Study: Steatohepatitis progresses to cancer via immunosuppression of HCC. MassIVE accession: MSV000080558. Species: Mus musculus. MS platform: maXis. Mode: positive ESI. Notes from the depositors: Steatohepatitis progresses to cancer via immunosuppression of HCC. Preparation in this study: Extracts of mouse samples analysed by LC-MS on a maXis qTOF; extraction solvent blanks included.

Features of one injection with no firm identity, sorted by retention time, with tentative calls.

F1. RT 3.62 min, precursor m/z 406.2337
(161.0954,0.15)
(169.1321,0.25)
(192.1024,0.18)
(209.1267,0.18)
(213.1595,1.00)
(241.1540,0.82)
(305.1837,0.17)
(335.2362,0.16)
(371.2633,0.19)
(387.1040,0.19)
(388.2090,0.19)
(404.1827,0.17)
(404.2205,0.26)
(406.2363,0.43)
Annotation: Likely formula C21H31N3O5 ([M+H]+, ion C21H32N3O5+).

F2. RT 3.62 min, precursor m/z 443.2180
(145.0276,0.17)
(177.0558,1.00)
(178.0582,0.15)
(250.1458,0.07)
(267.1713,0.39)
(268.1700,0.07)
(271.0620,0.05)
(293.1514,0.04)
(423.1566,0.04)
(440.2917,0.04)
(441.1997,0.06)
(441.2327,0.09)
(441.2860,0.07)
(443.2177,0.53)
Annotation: Ion formula C24H31N2O6+; adduct and structure open.

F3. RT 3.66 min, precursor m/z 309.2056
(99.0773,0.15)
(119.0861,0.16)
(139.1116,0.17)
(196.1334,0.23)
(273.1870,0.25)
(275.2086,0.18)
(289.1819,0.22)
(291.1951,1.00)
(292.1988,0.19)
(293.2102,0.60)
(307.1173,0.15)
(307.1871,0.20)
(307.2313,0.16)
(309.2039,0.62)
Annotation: Neutral losses: H2O to 291.1951. Formula candidates: C18H29O4+ (37% of fragment height). The first would be C18H28O4 as [M+H]+. If C18H29O4+: main product ions: 291.1951 C18H27O3+, 139.1116 C9H15O+, 119.0861 C9H11+.

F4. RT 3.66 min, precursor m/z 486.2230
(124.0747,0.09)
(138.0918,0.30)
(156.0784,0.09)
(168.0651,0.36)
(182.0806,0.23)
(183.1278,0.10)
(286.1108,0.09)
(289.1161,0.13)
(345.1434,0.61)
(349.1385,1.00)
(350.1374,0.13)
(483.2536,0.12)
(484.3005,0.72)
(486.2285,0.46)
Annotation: By mass alone: 138.0918 C8H12NO+.

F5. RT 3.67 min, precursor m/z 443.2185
(86.0961,0.09) C5H12N+
(137.0600,0.09) C8H9O2+
(145.0275,0.11) C9H5O2+
(146.0321,0.11)
(166.0862,0.08) C9H12NO2+
(177.0545,1.00) C10H9O3+
(259.0935,0.09) C10H15N2O6+
(267.1683,0.29)
(387.2536,0.10)
(425.1979,0.10)
(440.2386,0.09)
(441.2316,0.12)
(441.2715,0.22)
(443.2192,0.34) C24H31N2O6+ precursor
Annotation: Best ion formula, uncertain: C24H31N2O6+.

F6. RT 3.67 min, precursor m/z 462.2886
(102.0553,0.07) C4H8NO2+
(104.0530,0.21) C4H10NS+
(121.1007,0.07) C9H13+
(133.0305,0.25)
(150.0586,1.00) C5H12NO2S+
(158.0950,0.07)
(179.1218,0.08)
(207.0904,0.08)
(249.0767,0.08)
(324.1251,0.08)
(416.1567,0.10)
(460.2426,0.17)
(460.2750,0.21)
(462.2827,0.29) C23H44NO6S+ precursor
Annotation: Best ion formula, uncertain: C23H44NO6S+.

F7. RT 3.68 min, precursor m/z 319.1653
(134.0601,0.13) C8H8NO+
(148.0748,1.00) C9H10NO+
(149.0798,0.15)
(166.0862,0.51) C9H12NO2+
(167.0919,0.16)
(194.0812,0.74) C10H12NO3+
(220.0993,0.11) C15H12N2+•
(256.0943,0.12)
(273.1618,0.43)
(291.1686,0.25)
(300.1481,0.15)
(301.1525,0.92)
(302.1038,0.18)
(319.1649,0.75) C17H23N2O4+ precursor
Annotation: Likely formula C17H22N2O4 ([M+H]+, ion C17H23N2O4+). This scan alone may not settle the call.
Chance of each structure for C17H22N2O4 [M+H]+: CCc1c(Cc2[nH]c(C(=O)O)c(C)c2CC)[nH]c(C(=O)O)c1C: 0.13 | other: 0.87

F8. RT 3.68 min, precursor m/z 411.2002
(177.0541,0.12) C10H9O3+
(181.0094,0.13)
(189.0588,0.14)
(235.0599,0.96) C12H11O5+
(236.0599,0.19)
(237.0789,0.15)
(275.1295,0.22)
(291.1228,1.00) C16H19O5+
(292.1273,0.12)
(309.1328,0.18) C16H21O6+
(357.1624,0.12)
(375.1821,0.15)
(393.1845,0.16)
(409.2245,0.35)
Annotation: Best ion formula, uncertain: C21H31O8+. This scan alone may not settle the call.
